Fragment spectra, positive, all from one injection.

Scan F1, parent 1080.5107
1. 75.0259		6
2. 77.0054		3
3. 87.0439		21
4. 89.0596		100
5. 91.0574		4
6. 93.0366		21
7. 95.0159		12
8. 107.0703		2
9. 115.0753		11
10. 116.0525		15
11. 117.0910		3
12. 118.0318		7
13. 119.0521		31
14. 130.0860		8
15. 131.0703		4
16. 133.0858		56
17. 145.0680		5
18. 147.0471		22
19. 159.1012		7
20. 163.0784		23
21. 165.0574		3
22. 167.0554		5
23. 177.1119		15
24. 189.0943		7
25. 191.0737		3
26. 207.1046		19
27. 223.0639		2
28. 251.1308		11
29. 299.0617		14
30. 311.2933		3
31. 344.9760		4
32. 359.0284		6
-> Low-mass fragments fit 159.1012 C8H15O3+, 133.0858 C6H13O3+, 130.0860 C6H12NO2+, 115.0753 C6H11O2+, 89.0596 C4H9O2+, 87.0439 C4H7O2+. Possible markers: 133.0858 (polyethylene glycol unit), 89.0596 (polyethylene glycol unit). tR 8.7 min.

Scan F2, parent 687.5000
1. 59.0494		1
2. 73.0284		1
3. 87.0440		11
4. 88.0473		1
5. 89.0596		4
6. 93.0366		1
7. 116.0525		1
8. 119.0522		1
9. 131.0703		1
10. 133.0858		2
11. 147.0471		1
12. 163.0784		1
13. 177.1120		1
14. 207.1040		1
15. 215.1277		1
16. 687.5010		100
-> [M+Na]+ of C36H72O10; a weak lead is CCCCCCCCC=CCCCCCCCCOCCOCCOCCOCCOCCOCCOCCOCCOCCO or something close to it. Likely class: Organooxygen compounds. This ion alone may not settle the call. (p = 0.55). tR 8.8 min.
Assigned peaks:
59.0494 C3H7O+
73.0284 C3H5O2+
87.0440 C4H7O2+
131.0703 C6H11O3+
215.1277 C11H19O4+
687.5010 C36H72NaO10+ precursor

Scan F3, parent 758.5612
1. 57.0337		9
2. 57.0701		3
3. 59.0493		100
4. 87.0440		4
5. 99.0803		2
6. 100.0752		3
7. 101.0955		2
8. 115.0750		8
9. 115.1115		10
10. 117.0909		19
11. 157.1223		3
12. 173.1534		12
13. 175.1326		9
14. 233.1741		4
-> Ranked ion formulas (unconfirmed): C38H80NO13+ (score 0.41, explains 87%). Low-mass fragments fit 173.1534 C10H21O2+, 117.0909 C6H13O2+, 115.1115 C7H15O+, 115.0750 C6H11O2+, 59.0493 C3H7O+, 57.0337 C3H5O+. tR 10.5 min.

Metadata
Source given for the study: built environment
MS platform: Q Exactive
Study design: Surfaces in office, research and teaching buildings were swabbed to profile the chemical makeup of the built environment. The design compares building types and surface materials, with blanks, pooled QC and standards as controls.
Material: plastic surface swab
Extract: 50% ethanol
Setting: research building
Surface location: elevator_floorButton
Method: C18 positive ESI Q Exactive Plus
Project: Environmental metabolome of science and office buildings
